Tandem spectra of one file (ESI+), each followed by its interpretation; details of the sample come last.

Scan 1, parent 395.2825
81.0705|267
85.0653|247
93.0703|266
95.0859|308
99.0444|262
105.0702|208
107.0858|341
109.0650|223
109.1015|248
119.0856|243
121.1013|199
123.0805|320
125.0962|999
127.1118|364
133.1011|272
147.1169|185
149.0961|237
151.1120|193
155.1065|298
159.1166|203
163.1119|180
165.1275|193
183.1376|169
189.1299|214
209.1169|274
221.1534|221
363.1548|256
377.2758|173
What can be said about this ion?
Fragments with one fitting formula: 159.1166 C12H15+, 151.1120 C10H15O+, 147.1169 C11H15+, 133.1011 C10H13+, 121.1013 C9H13+, 119.0856 C9H11+, 109.1015 C8H13+, 109.0650 C7H9O+, 107.0858 C8H11+, 105.0702 C8H9+, 99.0444 C5H7O2+, 95.0859 C7H11+, 93.0703 C7H9+, 85.0653 C5H9O+, 81.0705 C6H9+. Formula candidates: C20H43O5S+ (score 0.19, explains 87%). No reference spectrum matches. tR 4.3 min.

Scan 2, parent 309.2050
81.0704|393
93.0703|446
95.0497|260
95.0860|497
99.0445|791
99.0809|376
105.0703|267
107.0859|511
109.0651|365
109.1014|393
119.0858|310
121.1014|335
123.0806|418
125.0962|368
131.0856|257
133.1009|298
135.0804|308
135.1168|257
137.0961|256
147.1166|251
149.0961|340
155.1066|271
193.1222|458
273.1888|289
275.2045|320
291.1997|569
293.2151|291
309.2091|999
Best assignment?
Fragments with one fitting formula: 147.1166 C11H15+, 135.1168 C10H15+, 133.1009 C10H13+, 131.0856 C10H11+, 123.0806 C8H11O+, 121.1014 C9H13+, 119.0858 C9H11+, 109.1014 C8H13+, 109.0651 C7H9O+, 107.0859 C8H11+, 105.0703 C8H9+, 99.0809 C6H11O+, 99.0445 C5H7O2+, 95.0860 C7H11+, 95.0497 C6H7O+, 93.0703 C7H9+, 81.0704 C6H9+. No formula scored well. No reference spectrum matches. tR 4.3 min.

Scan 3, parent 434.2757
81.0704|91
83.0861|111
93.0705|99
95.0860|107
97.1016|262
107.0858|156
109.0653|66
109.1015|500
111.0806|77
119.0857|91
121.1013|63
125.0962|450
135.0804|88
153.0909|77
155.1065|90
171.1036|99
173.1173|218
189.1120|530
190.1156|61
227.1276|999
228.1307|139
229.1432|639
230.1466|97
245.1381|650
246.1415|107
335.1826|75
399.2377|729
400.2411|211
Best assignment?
Ion C21H40NO8+, likely [M+NH4]+ of C21H36O8; structure open. tR 4.3 min.
Annotated peaks: m/z 81.0704 C6H9+; m/z 83.0861 C6H11+; m/z 93.0705 C7H9+; m/z 95.0860 C7H11+; m/z 97.1016 C7H13+; m/z 107.0858 C8H11+; m/z 109.0653 C7H9O+; m/z 109.1015 C8H13+; m/z 111.0806 C7H11O+; m/z 119.0857 C9H11+; m/z 121.1013 C9H13+; m/z 125.0962 C8H13O+; m/z 135.0804 C9H11O+; m/z 153.0909 C9H13O2+; m/z 155.1065 C9H15O2+; m/z 173.1173 C9H17O3+; m/z 189.1120 C9H17O4+; m/z 227.1276 C12H19O4+; m/z 229.1432 C12H21O4+; m/z 245.1381 C12H21O5+; m/z 399.2377 C21H35O7+ (H2O + NH3 lost)

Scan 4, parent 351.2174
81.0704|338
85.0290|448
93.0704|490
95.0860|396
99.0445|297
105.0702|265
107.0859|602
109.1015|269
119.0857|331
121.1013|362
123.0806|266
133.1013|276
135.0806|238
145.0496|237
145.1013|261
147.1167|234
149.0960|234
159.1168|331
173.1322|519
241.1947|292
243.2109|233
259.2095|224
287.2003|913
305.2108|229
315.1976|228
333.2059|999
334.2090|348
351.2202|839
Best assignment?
Neutral losses: 2 H2O to 315.1976. Formula candidates: C20H31O5+ (score 0.77, explains 95%). Assuming C20H31O5+: fragment formulas: 333.2059 C20H29O4+, 315.1976 C20H27O3+, 305.2108 C19H29O3+, 287.2003 C19H27O2+, 243.2109 C18H27+, 241.1947 C18H25+, 173.1322 C13H17+, 159.1168 C12H15+, 149.0960 C10H13O+, 147.1167 C11H15+, 145.1013 C11H13+, 145.0496 C6H9O4+, 135.0806 C9H11O+, 133.1013 C10H13+, 123.0806 C8H11O+, 121.1013 C9H13+, 119.0857 C9H11+, 109.1015 C8H13+, 107.0859 C8H11+, 105.0702 C8H9+, 99.0445 C5H7O2+, 95.0860 C7H11+, 93.0704 C7H9+, 85.0290 C4H5O2+, 81.0704 C6H9+. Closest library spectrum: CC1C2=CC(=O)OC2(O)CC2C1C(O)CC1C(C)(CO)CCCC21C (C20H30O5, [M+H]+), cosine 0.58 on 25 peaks; too weak to name it. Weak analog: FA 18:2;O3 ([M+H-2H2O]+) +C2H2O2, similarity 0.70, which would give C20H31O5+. tR 4.3 min.

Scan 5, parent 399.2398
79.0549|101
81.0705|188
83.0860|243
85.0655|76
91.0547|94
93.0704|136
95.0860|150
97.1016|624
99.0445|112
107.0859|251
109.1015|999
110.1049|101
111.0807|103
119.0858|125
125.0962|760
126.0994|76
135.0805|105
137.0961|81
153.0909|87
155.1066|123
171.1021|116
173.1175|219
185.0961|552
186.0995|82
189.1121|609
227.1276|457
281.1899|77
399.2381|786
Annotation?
Ion C21H35O7+, likely [M+H]+ of C21H34O7; structure open. tR 4.4 min.
Annotated peaks: m/z 79.0549 C6H7+; m/z 81.0705 C6H9+; m/z 83.0860 C6H11+; m/z 85.0655 C5H9O+; m/z 91.0547 C7H7+; m/z 93.0704 C7H9+; m/z 95.0860 C7H11+; m/z 97.1016 C7H13+; m/z 99.0445 C5H7O2+; m/z 107.0859 C8H11+; m/z 109.1015 C8H13+; m/z 111.0807 C7H11O+; m/z 119.0858 C9H11+; m/z 125.0962 C8H13O+; m/z 135.0805 C9H11O+; m/z 137.0961 C9H13O+; m/z 153.0909 C9H13O2+; m/z 155.1066 C9H15O2+; m/z 171.1021 C9H15O3+; m/z 173.1175 C9H17O3+; m/z 185.0961 C13H13O+; m/z 189.1121 C9H17O4+; m/z 227.1276 C12H19O4+; m/z 281.1899 C20H25O+; m/z 399.2381 precursor

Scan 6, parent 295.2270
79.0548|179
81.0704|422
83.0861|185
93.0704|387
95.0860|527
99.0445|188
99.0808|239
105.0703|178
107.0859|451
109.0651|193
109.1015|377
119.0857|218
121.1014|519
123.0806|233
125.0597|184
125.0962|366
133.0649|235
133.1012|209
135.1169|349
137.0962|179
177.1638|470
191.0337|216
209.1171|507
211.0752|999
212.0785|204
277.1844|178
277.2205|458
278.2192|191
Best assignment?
Ion C18H31O3+, likely [M+H]+ of C18H30O3; structure open. tR 4.4 min.
Annotated peaks: m/z 79.0548 C6H7+; m/z 81.0704 C6H9+; m/z 83.0861 C6H11+; m/z 93.0704 C7H9+; m/z 95.0860 C7H11+; m/z 99.0445 C5H7O2+; m/z 99.0808 C6H11O+; m/z 105.0703 C8H9+; m/z 107.0859 C8H11+; m/z 109.0651 C7H9O+; m/z 109.1015 C8H13+; m/z 119.0857 C9H11+; m/z 121.1014 C9H13+; m/z 123.0806 C8H11O+; m/z 125.0597 C7H9O2+; m/z 125.0962 C8H13O+; m/z 133.0649 C9H9O+; m/z 133.1012 C10H13+; m/z 135.1169 C10H15+; m/z 137.0962 C9H13O+; m/z 177.1638 C13H21+; m/z 209.1171 C12H17O3+ (C6H14 lost)

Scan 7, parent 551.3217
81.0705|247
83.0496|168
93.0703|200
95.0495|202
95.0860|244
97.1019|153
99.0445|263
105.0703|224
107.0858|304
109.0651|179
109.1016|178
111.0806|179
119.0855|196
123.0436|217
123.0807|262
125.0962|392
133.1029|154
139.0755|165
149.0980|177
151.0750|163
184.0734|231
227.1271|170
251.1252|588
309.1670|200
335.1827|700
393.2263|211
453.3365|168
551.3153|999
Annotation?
Fragments with one fitting formula: 125.0962 C8H13O+, 123.0807 C8H11O+, 119.0855 C9H11+, 111.0806 C7H11O+, 109.1016 C8H13+, 109.0651 C7H9O+, 107.0858 C8H11+, 105.0703 C8H9+, 99.0445 C5H7O2+, 97.1019 C7H13+, 95.0860 C7H11+, 95.0495 C6H7O+, 93.0703 C7H9+, 83.0496 C5H7O+, 81.0705 C6H9+. No formula scored well. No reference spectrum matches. tR 4.4 min.

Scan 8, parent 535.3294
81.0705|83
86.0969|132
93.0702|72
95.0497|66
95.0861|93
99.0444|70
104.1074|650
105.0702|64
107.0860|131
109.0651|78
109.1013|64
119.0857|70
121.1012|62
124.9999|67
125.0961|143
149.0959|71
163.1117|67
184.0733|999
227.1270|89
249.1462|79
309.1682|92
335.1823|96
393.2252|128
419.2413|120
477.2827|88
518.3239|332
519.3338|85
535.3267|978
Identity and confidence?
Fragments with one fitting formula: 121.1012 C9H13+, 119.0857 C9H11+, 109.1013 C8H13+, 109.0651 C7H9O+, 107.0860 C8H11+, 105.0702 C8H9+, 104.1074 C5H14NO+, 99.0444 C5H7O2+, 95.0861 C7H11+, 95.0497 C6H7O+, 93.0702 C7H9+, 86.0969 C5H12N+, 81.0705 C6H9+. No formula scored well. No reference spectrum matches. tR 4.4 min.

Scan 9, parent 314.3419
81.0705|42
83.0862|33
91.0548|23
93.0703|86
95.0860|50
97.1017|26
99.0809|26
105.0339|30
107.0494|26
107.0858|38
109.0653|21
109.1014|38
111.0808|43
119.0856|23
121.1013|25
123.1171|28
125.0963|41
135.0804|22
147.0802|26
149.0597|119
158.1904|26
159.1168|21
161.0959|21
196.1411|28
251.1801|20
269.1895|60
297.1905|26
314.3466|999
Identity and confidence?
Fragments with one fitting formula: 158.1904 C10H24N+, 111.0808 C7H11O+, 109.1014 C8H13+, 109.0653 C7H9O+, 107.0858 C8H11+, 107.0494 C7H7O+, 99.0809 C6H11O+, 97.1017 C7H13+, 95.0860 C7H11+, 93.0703 C7H9+, 91.0548 C7H7+, 83.0862 C6H11+, 81.0705 C6H9+. No formula scored well. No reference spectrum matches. tR 4.4 min.

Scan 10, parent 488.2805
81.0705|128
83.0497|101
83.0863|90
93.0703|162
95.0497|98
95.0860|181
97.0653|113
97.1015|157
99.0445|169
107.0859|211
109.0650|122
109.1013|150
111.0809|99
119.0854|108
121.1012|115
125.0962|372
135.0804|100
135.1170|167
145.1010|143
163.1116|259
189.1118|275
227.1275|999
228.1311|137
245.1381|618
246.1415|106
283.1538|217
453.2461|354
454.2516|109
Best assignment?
Neutral losses: H2O + NH3 to 453.2461. Fragments with one fitting formula: 145.1010 C11H13+, 135.1170 C10H15+, 121.1012 C9H13+, 119.0854 C9H11+, 111.0809 C7H11O+, 109.1013 C8H13+, 109.0650 C7H9O+, 107.0859 C8H11+, 99.0445 C5H7O2+, 97.1015 C7H13+, 97.0653 C6H9O+, 95.0860 C7H11+, 95.0497 C6H7O+, 93.0703 C7H9+, 83.0863 C6H11+, 83.0497 C5H7O+, 81.0705 C6H9+. No formula scored well. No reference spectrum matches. tR 4.4 min.

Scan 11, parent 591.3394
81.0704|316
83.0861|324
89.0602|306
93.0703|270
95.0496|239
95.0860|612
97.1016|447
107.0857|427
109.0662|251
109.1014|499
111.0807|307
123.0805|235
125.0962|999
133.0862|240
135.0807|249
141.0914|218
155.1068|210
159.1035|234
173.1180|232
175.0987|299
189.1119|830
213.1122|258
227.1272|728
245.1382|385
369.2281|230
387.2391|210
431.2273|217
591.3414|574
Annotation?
Fragments with one fitting formula: 173.1180 C9H17O3+, 141.0914 C8H13O2+, 135.0807 C9H11O+, 133.0862 C6H13O3+, 111.0807 C7H11O+, 109.1014 C8H13+, 107.0857 C8H11+, 97.1016 C7H13+, 95.0860 C7H11+, 95.0496 C6H7O+, 93.0703 C7H9+, 89.0602 C4H9O2+, 83.0861 C6H11+, 81.0704 C6H9+. Formula candidates: C29H51O12+ (score 0.19, explains 92%). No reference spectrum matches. tR 4.4 min.

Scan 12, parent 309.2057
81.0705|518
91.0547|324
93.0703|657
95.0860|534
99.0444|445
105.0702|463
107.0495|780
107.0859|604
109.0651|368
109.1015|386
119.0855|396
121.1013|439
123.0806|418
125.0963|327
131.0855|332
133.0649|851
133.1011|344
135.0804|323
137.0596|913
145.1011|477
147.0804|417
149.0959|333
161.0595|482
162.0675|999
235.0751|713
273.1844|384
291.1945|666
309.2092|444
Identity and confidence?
Composition C18H29O4+; not identified further. This scan alone may not settle the call. tR 4.5 min.
Annotated peaks: m/z 81.0705 C6H9+; m/z 91.0547 C7H7+; m/z 93.0703 C7H9+; m/z 95.0860 C7H11+; m/z 99.0444 C5H7O2+; m/z 105.0702 C8H9+; m/z 107.0495 C7H7O+; m/z 107.0859 C8H11+; m/z 109.0651 C7H9O+; m/z 109.1015 C8H13+; m/z 119.0855 C9H11+; m/z 121.1013 C9H13+; m/z 123.0806 C8H11O+; m/z 125.0963 C8H13O+; m/z 131.0855 C10H11+; m/z 133.0649 C9H9O+; m/z 133.1011 C10H13+; m/z 135.0804 C9H11O+; m/z 137.0596 C8H9O2+; m/z 145.1011 C11H13+; m/z 147.0804 C10H11O+; m/z 149.0959 C10H13O+; m/z 161.0595 C10H9O2+; m/z 162.0675 C10H10O2+•; m/z 273.1844 C18H25O2+ (2 H2O lost); m/z 291.1945 C18H27O3+ (H2O lost); m/z 309.2092 precursor

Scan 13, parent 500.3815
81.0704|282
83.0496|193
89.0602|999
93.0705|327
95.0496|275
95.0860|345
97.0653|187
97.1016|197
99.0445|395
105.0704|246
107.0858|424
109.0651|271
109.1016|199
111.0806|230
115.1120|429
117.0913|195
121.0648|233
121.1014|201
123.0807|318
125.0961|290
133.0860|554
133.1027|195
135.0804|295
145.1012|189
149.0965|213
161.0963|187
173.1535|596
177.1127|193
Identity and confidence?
Ion C24H54NO9+, likely [M+NH4]+ of C24H50O9; structure open. This scan alone may not settle the call. tR 4.5 min.
Annotated peaks: m/z 81.0704 C6H9+; m/z 83.0496 C5H7O+; m/z 89.0602 C4H9O2+; m/z 93.0705 C7H9+; m/z 95.0496 C6H7O+; m/z 95.0860 C7H11+; m/z 97.0653 C6H9O+; m/z 97.1016 C7H13+; m/z 99.0445 C5H7O2+; m/z 105.0704 C8H9+; m/z 107.0858 C8H11+; m/z 109.0651 C7H9O+; m/z 109.1016 C8H13+; m/z 111.0806 C7H11O+; m/z 115.1120 C7H15O+; m/z 117.0913 C6H13O2+; m/z 121.0648 C8H9O+; m/z 121.1014 C9H13+; m/z 123.0807 C8H11O+; m/z 125.0961 C8H13O+; m/z 133.0860 C6H13O3+; m/z 135.0804 C9H11O+; m/z 145.1012 C11H13+; m/z 149.0965 C10H13O+; m/z 161.0963 C11H13O+; m/z 173.1535 C10H21O2+; m/z 177.1127 C8H17O4+

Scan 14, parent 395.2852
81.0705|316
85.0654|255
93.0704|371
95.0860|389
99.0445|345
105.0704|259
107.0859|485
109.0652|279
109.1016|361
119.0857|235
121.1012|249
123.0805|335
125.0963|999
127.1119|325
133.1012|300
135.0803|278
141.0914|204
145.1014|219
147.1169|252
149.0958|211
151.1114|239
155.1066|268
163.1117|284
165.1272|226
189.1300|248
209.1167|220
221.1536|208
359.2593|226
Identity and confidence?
Fragments with one fitting formula: 147.1169 C11H15+, 145.1014 C11H13+, 141.0914 C8H13O2+, 133.1012 C10H13+, 127.1119 C8H15O+, 125.0963 C8H13O+, 121.1012 C9H13+, 119.0857 C9H11+, 109.1016 C8H13+, 109.0652 C7H9O+, 107.0859 C8H11+, 105.0704 C8H9+, 99.0445 C5H7O2+, 95.0860 C7H11+, 93.0704 C7H9+, 85.0654 C5H9O+, 81.0705 C6H9+. No formula scored well. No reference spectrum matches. tR 4.6 min.

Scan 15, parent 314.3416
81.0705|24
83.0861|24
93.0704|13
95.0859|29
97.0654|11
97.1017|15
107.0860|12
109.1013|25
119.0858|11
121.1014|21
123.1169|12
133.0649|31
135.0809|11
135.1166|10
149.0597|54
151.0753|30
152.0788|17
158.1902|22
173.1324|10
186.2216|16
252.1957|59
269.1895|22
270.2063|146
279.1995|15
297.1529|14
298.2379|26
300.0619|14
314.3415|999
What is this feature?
Composition C20H44NO+; not identified further. This scan alone may not settle the call. tR 4.6 min.

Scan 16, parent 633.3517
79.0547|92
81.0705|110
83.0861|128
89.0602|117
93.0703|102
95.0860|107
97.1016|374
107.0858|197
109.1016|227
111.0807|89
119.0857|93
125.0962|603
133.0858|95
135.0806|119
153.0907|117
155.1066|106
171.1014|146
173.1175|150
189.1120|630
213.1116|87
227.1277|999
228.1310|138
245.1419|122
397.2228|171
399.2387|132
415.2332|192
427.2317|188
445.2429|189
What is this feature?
Fragments with one fitting formula: 173.1175 C9H17O3+, 125.0962 C8H13O+, 119.0857 C9H11+, 111.0807 C7H11O+, 109.1016 C8H13+, 107.0858 C8H11+, 97.1016 C7H13+, 95.0860 C7H11+, 93.0703 C7H9+, 89.0602 C4H9O2+, 83.0861 C6H11+, 81.0705 C6H9+, 79.0547 C6H7+. No formula scored well. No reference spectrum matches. tR 4.7 min.

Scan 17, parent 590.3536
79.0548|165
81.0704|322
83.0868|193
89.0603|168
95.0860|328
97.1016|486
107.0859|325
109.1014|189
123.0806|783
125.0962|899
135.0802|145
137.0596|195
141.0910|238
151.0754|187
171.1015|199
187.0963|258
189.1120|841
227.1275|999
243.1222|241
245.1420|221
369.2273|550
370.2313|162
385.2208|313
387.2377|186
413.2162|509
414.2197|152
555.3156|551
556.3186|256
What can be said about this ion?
Ion formula probably C29H52NO11+. tR 4.7 min.
Annotated peaks: m/z 79.0548 C6H7+; m/z 81.0704 C6H9+; m/z 89.0603 C4H9O2+; m/z 95.0860 C7H11+; m/z 97.1016 C7H13+; m/z 107.0859 C8H11+; m/z 109.1014 C8H13+; m/z 123.0806 C8H11O+; m/z 125.0962 C8H13O+; m/z 135.0802 C9H11O+; m/z 137.0596 C8H9O2+; m/z 141.0910 C8H13O2+; m/z 151.0754 C9H11O2+; m/z 171.1015 C9H15O3+; m/z 187.0963 C9H15O4+; m/z 189.1120 C9H17O4+; m/z 227.1275 C12H19O4+; m/z 243.1222 C12H19O5+; m/z 245.1420 C15H19NO2+•; m/z 369.2273 C20H33O6+; m/z 385.2208 C20H33O7+; m/z 387.2377 C20H35O7+; m/z 413.2162 C21H33O8+; m/z 555.3156 C29H47O10+ (H2O + NH3 lost)

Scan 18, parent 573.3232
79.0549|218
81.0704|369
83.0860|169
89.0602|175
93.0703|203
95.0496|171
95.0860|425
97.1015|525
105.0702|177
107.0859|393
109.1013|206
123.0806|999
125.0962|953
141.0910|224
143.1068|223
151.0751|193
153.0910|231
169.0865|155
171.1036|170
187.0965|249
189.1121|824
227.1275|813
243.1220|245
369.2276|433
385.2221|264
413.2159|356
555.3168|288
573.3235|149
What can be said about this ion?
Ion formula probably C25H45N6O9+. This spectrum alone may not be enough to confirm it. tR 4.7 min.
Annotated peaks: m/z 79.0549 C6H7+; m/z 81.0704 C6H9+; m/z 83.0860 C6H11+; m/z 89.0602 C4H9O2+; m/z 93.0703 C7H9+; m/z 95.0496 C6H7O+; m/z 95.0860 C7H11+; m/z 97.1015 C7H13+; m/z 105.0702 C8H9+; m/z 107.0859 C8H11+; m/z 109.1013 C8H13+; m/z 123.0806 C8H11O+; m/z 125.0962 C8H13O+; m/z 141.0910 C8H13O2+; m/z 143.1068 C8H15O2+; m/z 151.0751 C9H11O2+; m/z 153.0910 C9H13O2+; m/z 169.0865 C9H13O3+; m/z 171.1036 C12H13N+•; m/z 187.0965 C9H15O4+; m/z 189.1121 C9H17O4+; m/z 227.1275 C12H19O4+; m/z 243.1220 C12H19O5+; m/z 369.2276 C20H33O6+; m/z 385.2221 C20H33O7+; m/z 555.3168 C25H43N6O8+ (H2O lost); m/z 573.3235 precursor

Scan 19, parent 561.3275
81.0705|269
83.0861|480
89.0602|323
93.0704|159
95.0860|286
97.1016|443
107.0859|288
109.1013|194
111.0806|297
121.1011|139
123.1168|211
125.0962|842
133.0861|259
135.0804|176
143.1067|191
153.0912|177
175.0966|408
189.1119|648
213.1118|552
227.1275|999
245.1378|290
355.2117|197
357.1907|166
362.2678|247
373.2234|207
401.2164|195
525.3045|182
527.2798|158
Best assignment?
Ion formula probably C28H49O11+. tR 4.7 min.
Annotated peaks: m/z 81.0705 C6H9+; m/z 83.0861 C6H11+; m/z 89.0602 C4H9O2+; m/z 93.0704 C7H9+; m/z 95.0860 C7H11+; m/z 97.1016 C7H13+; m/z 107.0859 C8H11+; m/z 109.1013 C8H13+; m/z 111.0806 C7H11O+; m/z 121.1011 C9H13+; m/z 123.1168 C9H15+; m/z 125.0962 C8H13O+; m/z 133.0861 C6H13O3+; m/z 135.0804 C9H11O+; m/z 143.1067 C8H15O2+; m/z 153.0912 C9H13O2+; m/z 175.0966 C8H15O4+; m/z 189.1119 C9H17O4+; m/z 213.1118 C11H17O4+; m/z 227.1275 C12H19O4+; m/z 245.1378 C12H21O5+; m/z 355.2117 C19H31O6+; m/z 357.1907 C18H29O7+; m/z 373.2234 C19H33O7+; m/z 401.2164 C20H33O8+; m/z 525.3045 C28H45O9+ (2 H2O lost)

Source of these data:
Listed for the study as a whole: Homo sapiens, environmental samples
Instrument: Orbitrap (Q-Exactive)
Study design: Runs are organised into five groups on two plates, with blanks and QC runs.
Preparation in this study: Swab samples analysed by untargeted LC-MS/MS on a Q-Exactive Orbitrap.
Material: swab
